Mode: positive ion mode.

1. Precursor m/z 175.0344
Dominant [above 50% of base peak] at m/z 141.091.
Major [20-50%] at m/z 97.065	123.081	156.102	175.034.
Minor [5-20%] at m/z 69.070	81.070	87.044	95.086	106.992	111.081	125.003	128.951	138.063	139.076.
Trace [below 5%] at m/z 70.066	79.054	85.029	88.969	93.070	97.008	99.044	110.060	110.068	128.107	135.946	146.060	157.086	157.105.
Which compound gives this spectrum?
No formula scored well. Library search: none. It comes off at 1.5 min.

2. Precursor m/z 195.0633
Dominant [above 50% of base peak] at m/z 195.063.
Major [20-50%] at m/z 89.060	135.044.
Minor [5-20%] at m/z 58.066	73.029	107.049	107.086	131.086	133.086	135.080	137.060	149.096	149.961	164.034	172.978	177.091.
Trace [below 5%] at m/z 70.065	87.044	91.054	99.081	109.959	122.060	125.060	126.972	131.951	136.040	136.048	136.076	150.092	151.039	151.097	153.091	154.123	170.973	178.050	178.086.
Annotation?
Fragments with one fitting formula: 135.080 C9H11O+, 125.060 C7H9O2+, 122.060 C7H8NO+, 99.081 C6H11O+, 91.054 C7H7+, 89.060 C4H9O2+, 87.044 C4H7O2+, 73.029 C3H5O2+, 58.066 C3H8N+. No formula scored well. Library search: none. It comes off at 1.5 min.

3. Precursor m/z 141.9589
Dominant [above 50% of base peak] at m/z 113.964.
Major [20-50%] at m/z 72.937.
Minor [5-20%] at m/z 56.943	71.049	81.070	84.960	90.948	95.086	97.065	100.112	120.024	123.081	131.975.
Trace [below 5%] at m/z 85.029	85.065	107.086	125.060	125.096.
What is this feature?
Reads as inorganic or metal-containing ion. It comes off at 1.6 min.

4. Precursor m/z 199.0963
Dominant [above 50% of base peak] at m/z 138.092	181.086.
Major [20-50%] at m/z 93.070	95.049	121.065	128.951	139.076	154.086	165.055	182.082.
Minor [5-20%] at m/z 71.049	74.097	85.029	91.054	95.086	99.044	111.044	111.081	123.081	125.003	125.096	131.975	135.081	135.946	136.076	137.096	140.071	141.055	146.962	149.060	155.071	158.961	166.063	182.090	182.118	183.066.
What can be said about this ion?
Likely formula C10H14O4 ([M+H]+, ion C10H15O4+). It comes off at 1.6 min.
Fragment ions: 71.049 = C4H7O+ loss of C6H8O3; 85.029 = C4H5O2+ loss of C6H10O2; 91.054 = C7H7+ loss of C3H8O4; 93.070 = C7H9+ loss of C3H6O4; 95.049 = C6H7O+ loss of C4H8O3; 95.086 = C7H11+ loss of C3H4O4; 99.044 = C5H7O2+ loss of C5H8O2; 111.044 = C6H7O2+ loss of C4H8O2; 111.081 = C7H11O+ loss of C3H4O3; 121.065 = C8H9O+ loss of C2H6O3; 123.081 = C8H11O+ loss of C2H4O3; 125.096 = C8H13O+ loss of C2H2O3; 135.081 = C9H11O+ loss of CH2O2 + H2O; 137.096 = C9H13O+ loss of CH2O3; 139.076 = C8H11O2+ loss of C2H4O2; 141.055 = C7H9O3+ loss of C3H6O; 149.060 = C9H9O2+ loss of CH6O2; 155.071 = C8H11O3+ loss of C2H4O; 165.055 = C9H9O3+ loss of CH6O; 181.086 = C10H13O3+ loss of H2O; 183.066 = C9H11O4+ loss of CH4

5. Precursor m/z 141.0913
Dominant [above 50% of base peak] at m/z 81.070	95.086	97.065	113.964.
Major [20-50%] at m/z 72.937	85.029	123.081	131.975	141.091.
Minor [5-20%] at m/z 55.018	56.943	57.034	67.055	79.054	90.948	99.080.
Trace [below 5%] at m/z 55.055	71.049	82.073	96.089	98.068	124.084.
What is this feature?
Composition C8H13O2+; not identified further. It comes off at 1.6 min.
Fragment ions: 55.018 = C3H3O+ loss of C5H10O; 55.055 = C4H7+ loss of C4H6O2; 57.034 = C3H5O+ loss of C5H8O; 67.055 = C5H7+ loss of C3H6O2; 71.049 = C4H7O+ loss of C4H6O; 79.054 = C6H7+ loss of C2H6O2; 81.070 = C6H9+ loss of C2H4O2; 85.029 = C4H5O2+ loss of C4H8; 95.086 = C7H11+ loss of CH2O2; 97.065 = C6H9O+ loss of C2H4O; 99.080 = C6H11O+ loss of C2H2O; 123.081 = C8H11O+ loss of H2O; 141.091 = C8H13O2+ (precursor)

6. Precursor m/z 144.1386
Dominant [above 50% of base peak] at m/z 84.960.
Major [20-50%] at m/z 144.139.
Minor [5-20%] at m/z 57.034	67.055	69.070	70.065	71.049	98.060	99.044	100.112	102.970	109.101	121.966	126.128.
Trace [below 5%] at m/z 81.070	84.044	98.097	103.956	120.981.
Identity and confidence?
Likely formula C8H17NO ([M+H]+, ion C8H18NO+). Much of the strong signal is not assigned to this ion. It comes off at 1.5 min.

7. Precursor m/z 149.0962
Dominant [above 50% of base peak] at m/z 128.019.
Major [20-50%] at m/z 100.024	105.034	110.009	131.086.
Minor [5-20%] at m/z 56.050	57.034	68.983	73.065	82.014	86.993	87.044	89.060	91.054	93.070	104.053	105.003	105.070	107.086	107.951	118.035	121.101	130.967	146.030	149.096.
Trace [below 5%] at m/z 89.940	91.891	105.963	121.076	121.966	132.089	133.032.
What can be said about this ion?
Best ion formula, uncertain: C10H13O+. Much of the strong signal is not assigned to this ion. It comes off at 1.6 min.

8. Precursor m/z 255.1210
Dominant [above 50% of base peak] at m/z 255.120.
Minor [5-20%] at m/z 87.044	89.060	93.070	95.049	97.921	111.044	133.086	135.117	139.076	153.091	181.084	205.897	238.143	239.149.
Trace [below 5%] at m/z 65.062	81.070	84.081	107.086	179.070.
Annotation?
Fragments with one fitting formula: 135.117 C10H15+, 133.086 C6H13O3+, 111.044 C6H7O2+, 107.086 C8H11+, 95.049 C6H7O+, 93.070 C7H9+, 89.060 C4H9O2+, 87.044 C4H7O2+, 84.081 C5H10N+, 81.070 C6H9+. No formula scored well. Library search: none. It comes off at 1.6 min.

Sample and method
Organism or sample type: Homo sapiens
MS platform: Q Exactive
Study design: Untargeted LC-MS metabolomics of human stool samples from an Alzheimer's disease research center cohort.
Run details: material: stool
Project: U19 Stanford ADRC Samples
Tags: metabolomics, stool samples
